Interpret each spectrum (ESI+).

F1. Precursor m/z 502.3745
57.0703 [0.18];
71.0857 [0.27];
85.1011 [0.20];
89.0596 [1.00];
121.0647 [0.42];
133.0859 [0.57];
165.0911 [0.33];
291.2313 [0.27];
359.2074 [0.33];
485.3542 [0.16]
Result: [M+NH4]+ of C27H48O7; a weak lead is CCCCCCCCCc1ccc(OCCOCCOCCOCCOCCOCCO)cc1 or something close to it. Likely class: Benzene and substituted derivatives. It comes off at 5.3 min.
Chance of each structure for C27H48O7 [M+NH4]+: CCCCCCC(C)(C)c1ccc(OCCOCCOCCOCCOCCOCCO)cc1 (21%); CCCCCCCCCc1ccc(OCCOCCOCCOCCOCCOCCO)cc1 (14%); other (65%)
Assigned peaks: 57.0703 C4H9+; 71.0857 C5H11+; 85.1011 C6H13+; 121.0647 C8H9O+; 165.0911 C10H13O2+; 359.2074 C18H31O7+ (loss of C9H21N)

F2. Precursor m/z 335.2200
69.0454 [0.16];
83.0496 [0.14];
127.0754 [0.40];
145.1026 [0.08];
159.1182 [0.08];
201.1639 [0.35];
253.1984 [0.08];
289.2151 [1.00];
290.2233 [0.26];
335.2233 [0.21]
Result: Ion formula probably C18H32NaO4+. A better scan would help confirm this. It comes off at 5.2 min.
Assigned peaks: 83.0496 C5H7O+; 127.0754 C7H11O2+; 159.1182 C12H15+ (loss of C6H17NaO4); 201.1639 C15H21+ (loss of C3H11NaO4); 289.2151 C17H30NaO2+ (loss of CH2O2)

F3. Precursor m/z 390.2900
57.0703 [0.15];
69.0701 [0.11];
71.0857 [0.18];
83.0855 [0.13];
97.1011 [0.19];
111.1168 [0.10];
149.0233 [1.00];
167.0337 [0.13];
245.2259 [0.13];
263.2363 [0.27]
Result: Not annotated. It comes off at 5.3 min.

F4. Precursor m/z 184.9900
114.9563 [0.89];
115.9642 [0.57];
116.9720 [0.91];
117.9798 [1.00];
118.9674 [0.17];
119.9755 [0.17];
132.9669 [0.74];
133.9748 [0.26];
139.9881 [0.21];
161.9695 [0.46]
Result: Reads as inorganic or metal-containing ion. It comes off at 5.2 min.

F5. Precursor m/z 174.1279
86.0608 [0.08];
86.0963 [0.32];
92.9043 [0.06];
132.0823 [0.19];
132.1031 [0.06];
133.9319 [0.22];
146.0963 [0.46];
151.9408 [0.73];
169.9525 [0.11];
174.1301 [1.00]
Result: Losses from the precursor: C2H4 to 146.0963. It comes off at 5.2 min.

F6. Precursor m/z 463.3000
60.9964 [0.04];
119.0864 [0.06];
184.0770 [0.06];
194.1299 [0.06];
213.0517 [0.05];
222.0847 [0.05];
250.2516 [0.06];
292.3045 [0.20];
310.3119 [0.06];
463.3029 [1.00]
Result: Composition C25H44NaO6+; not identified further. This ion alone may not settle the call. It comes off at 5.2 min.

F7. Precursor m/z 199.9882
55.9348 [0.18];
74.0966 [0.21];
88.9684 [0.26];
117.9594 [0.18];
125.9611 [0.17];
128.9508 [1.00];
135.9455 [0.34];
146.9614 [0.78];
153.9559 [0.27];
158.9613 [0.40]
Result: Reads as inorganic or metal-containing ion. It comes off at 5.2 min.

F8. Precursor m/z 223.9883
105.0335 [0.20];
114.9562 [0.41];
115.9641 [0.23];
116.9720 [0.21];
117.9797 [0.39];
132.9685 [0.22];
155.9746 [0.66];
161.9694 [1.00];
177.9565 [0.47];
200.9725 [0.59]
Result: Reads as inorganic or metal-containing ion. It comes off at 5.2 min.

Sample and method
MS platform: Q Exactive
Sample: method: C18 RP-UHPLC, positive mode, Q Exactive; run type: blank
Project: ONR HumanStudy
